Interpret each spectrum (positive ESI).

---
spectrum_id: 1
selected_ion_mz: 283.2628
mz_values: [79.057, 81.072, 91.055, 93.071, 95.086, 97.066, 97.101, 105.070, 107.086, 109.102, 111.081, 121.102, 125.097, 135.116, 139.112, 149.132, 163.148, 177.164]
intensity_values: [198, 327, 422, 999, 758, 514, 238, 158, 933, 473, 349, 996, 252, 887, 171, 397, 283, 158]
Likely formula C18H34O2 ([M+H]+, ion C18H35O2+). Class: Fatty Acyls. Elutes at 7.1 min.
Fragment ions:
- m/z 91.055 C7H7+
- m/z 95.086 C7H11+
- m/z 97.101 C7H13+
- m/z 105.070 C8H9+
- m/z 107.086 C8H11+
- m/z 109.102 C8H13+
- m/z 111.081 C7H11O+
- m/z 121.102 C9H13+
- m/z 125.097 C8H13O+
- m/z 135.116 C10H15+
- m/z 139.112 C9H15O+
- m/z 149.132 C11H17+

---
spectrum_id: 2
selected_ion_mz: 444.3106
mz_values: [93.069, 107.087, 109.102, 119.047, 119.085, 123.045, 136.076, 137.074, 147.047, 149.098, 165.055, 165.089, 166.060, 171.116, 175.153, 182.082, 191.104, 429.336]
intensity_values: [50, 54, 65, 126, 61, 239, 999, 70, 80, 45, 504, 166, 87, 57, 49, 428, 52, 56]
Probably FA 18:2 amide of tyrosine, C27H41NO4, as [M+H]+. This scan alone may not settle the call. Elutes at 7.3 min.
Fragment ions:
- m/z 93.069 C7H9+
- m/z 119.085 C9H11+
- m/z 136.076 C8H10NO+
- m/z 165.055 C9H9O3+
- m/z 182.082 C9H12NO3+

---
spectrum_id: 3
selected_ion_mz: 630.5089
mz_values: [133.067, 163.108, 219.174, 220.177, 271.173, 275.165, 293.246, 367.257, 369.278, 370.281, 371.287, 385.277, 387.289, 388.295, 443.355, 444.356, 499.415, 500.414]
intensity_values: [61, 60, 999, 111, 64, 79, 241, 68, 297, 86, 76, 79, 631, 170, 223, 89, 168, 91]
Best ion formula, uncertain: C39H68NO5+. Elutes at 7.5 min.
Fragment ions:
- m/z 219.174 C15H23O+
- m/z 275.165 C17H23O3+
- m/z 369.278 C25H37O2+
- m/z 387.289 C25H39O3+
- m/z 499.415 C33H55O3+

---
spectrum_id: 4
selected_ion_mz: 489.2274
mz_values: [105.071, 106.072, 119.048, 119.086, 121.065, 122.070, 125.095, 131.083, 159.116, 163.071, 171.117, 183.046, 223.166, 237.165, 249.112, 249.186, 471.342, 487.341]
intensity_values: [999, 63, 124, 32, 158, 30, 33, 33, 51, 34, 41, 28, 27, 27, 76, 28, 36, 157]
Best ion formula, uncertain: C30H33O6+. This ion alone may not settle the call. Elutes at 7.5 min.

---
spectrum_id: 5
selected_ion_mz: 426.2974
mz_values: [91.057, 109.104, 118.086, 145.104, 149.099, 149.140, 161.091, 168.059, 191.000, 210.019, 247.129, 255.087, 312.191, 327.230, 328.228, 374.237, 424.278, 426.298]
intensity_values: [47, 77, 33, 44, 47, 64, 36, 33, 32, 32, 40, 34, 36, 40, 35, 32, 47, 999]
Composition C25H41NNaO3+; not identified further. This ion alone may not settle the call. Elutes at 7.7 min.

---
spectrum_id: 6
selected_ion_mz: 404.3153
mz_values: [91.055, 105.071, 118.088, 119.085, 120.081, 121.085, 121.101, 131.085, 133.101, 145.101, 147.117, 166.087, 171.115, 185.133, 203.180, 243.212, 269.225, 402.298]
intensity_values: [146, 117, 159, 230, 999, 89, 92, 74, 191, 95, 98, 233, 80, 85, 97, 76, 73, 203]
Likely Phe-C16:0, CCCCCCCCCCCCCCCC(=O)NC(Cc1ccccc1)C(=O)O or a close isomer (C25H41NO3, [M+H]+). Elutes at 7.7 min.
Fragment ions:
- m/z 91.055 C7H7+
- m/z 119.085 C9H11+
- m/z 120.081 C8H10N+
- m/z 121.101 C9H13+
- m/z 131.085 C10H11+
- m/z 133.101 C10H13+
- m/z 145.101 C11H13+
- m/z 147.117 C11H15+
- m/z 166.087 C9H12NO2+
- m/z 185.133 C14H17+
- m/z 203.180 C15H23+
- m/z 243.212 C18H27+
Structure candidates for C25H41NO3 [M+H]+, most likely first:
- 0.24 Phe-C16:0, CCCCCCCCCCCCCCCC(=O)NC(Cc1ccccc1)C(=O)O
- 0.76 something else

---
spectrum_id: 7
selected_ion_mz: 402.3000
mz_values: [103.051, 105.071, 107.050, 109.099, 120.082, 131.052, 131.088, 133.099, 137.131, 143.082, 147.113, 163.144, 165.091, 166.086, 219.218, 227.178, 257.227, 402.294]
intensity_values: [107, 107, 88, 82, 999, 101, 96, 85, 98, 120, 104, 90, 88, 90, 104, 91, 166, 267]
Likely formula C25H39NO3 ([M+H]+, ion C25H40NO3+). Elutes at 7.8 min.
Fragment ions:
- m/z 120.082 C8H10N+
- m/z 165.091 C10H13O2+
- m/z 166.086 C9H12NO2+
- m/z 257.227 C19H29+

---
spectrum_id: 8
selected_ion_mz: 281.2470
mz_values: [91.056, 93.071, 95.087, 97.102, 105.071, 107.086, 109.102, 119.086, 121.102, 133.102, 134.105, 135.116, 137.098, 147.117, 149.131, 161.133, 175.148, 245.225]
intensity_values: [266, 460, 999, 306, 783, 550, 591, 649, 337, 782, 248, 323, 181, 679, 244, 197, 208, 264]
Composition C18H33O2+; not identified further. Class: Fatty Acyls. This scan alone may not settle the call. Elutes at 7.9 min.
Fragment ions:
- m/z 93.071 C7H9+
- m/z 97.102 C7H13+
- m/z 105.071 C8H9+
- m/z 107.086 C8H11+
- m/z 109.102 C8H13+
- m/z 119.086 C9H11+
- m/z 121.102 C9H13+
- m/z 133.102 C10H13+
- m/z 147.117 C11H15+

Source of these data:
Species: Mus musculus
Acquired on: impact
Method: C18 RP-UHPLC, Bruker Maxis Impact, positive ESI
Material: caecum tissue
Health: healthy
Extract: methanol-water (1:1)
Title: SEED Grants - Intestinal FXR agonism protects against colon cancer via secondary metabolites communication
